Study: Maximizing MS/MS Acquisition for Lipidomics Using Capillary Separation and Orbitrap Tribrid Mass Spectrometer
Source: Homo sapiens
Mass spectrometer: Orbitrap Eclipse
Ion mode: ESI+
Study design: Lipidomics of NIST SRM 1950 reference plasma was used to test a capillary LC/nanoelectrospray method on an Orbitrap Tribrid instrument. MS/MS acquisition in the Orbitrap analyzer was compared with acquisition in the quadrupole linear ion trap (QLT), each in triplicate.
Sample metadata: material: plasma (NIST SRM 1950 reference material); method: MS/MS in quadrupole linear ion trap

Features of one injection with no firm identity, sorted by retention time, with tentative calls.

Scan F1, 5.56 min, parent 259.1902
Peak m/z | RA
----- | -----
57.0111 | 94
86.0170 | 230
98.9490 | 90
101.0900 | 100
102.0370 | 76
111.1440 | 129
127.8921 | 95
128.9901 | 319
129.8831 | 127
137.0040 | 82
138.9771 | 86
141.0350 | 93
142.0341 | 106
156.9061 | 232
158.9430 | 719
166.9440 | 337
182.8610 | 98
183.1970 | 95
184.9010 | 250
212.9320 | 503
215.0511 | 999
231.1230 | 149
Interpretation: Ion formula probably C14H27O4+. Another ion of the same compound would help confirm this. Some main peaks are unassigned, so the spectrum may be mixed.

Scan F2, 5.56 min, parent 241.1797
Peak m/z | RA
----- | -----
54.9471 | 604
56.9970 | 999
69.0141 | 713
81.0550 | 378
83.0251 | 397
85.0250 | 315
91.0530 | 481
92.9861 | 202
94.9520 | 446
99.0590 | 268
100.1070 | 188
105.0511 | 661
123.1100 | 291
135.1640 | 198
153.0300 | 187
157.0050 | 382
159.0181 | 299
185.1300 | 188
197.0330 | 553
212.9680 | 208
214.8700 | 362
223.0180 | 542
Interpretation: Ion formula probably C14H25O3+. Some main peaks are unassigned, so the spectrum may be mixed.

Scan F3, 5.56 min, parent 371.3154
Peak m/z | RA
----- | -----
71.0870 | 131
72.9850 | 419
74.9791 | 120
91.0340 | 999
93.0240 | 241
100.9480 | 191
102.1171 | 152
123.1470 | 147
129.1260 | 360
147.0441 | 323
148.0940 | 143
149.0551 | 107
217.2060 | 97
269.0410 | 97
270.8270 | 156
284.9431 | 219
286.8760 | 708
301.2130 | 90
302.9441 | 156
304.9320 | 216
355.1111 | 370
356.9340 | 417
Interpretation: Ion formula probably C22H43O4+. Some main peaks are unassigned, so the spectrum may be mixed.
